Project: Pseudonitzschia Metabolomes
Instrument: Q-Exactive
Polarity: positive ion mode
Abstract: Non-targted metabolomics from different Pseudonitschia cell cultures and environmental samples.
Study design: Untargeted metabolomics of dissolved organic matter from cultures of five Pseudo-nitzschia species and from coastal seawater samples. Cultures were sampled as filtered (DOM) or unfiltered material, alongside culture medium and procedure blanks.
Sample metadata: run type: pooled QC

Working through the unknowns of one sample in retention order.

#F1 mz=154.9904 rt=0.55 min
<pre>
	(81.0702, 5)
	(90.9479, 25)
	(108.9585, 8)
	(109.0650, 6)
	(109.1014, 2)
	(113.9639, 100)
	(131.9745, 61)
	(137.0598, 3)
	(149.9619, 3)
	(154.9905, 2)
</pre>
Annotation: Likely inorganic or metal-containing ion.

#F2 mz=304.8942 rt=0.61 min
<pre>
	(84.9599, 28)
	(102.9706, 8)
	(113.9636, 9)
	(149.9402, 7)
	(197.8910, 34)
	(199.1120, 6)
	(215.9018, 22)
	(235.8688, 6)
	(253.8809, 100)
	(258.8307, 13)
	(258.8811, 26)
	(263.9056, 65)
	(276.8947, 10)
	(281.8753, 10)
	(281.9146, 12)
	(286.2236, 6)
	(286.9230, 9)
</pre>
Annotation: Likely inorganic or metal-containing ion.

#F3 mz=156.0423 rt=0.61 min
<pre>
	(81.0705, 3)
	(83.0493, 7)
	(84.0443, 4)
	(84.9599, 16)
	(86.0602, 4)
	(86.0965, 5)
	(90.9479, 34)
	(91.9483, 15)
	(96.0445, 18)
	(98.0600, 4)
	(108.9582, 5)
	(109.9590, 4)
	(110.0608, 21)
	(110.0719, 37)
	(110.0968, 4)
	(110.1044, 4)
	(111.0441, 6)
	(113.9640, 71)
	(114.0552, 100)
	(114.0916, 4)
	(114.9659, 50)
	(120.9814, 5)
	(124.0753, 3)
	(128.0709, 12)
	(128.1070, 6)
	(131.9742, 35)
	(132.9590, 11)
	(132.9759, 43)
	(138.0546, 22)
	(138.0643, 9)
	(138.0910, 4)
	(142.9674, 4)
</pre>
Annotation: Formula: undetermined. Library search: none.

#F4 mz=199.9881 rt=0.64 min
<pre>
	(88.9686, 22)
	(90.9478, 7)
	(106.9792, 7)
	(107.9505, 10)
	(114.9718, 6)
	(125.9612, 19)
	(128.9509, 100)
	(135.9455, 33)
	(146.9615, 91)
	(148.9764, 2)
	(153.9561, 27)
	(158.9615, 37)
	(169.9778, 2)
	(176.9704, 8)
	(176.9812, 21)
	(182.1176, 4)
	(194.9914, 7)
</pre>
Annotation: Likely inorganic or metal-containing ion.

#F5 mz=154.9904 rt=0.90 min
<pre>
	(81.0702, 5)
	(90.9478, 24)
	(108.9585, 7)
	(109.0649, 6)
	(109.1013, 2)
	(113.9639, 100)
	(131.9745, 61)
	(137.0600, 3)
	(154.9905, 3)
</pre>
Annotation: Reads as iron adduct ion (FeC4H7N2O+).

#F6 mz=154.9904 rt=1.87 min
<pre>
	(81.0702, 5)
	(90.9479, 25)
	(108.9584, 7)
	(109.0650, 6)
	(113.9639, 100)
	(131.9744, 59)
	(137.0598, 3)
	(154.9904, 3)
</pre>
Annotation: Reads as iron adduct ion (FeC4H7N2O+).

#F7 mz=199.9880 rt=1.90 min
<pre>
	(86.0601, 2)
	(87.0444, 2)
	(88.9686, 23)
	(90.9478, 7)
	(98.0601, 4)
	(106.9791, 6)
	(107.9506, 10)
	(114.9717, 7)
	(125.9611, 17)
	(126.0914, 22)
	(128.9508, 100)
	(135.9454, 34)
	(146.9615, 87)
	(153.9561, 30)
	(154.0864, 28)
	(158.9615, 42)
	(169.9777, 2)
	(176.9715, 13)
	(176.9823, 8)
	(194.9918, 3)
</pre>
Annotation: Likely inorganic or metal-containing ion.

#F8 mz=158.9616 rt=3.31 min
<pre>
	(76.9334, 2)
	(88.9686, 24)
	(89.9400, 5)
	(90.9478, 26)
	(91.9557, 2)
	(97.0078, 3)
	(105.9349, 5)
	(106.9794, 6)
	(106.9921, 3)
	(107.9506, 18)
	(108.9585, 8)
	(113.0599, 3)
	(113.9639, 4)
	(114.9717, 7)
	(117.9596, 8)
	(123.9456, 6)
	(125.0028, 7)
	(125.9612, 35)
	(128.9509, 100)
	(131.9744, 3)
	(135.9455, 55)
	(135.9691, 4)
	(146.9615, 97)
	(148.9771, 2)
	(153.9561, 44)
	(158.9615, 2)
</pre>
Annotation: Likely inorganic or metal-containing ion.
